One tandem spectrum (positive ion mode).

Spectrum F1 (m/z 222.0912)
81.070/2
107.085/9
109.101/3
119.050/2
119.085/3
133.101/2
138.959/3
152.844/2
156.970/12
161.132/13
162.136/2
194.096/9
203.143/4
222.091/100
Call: Neutral losses: CO to 194.096. Low-mass fragments fit 109.101 C8H13+, 81.070 C6H9+. Retention 5.2 min.

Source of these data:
Organism: Rattus
Instrument: Q Exactive
Preparation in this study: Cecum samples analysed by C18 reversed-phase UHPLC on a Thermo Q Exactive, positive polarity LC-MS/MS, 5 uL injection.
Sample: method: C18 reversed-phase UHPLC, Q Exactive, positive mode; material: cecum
Project: SEED - Rat Cecum
MassIVE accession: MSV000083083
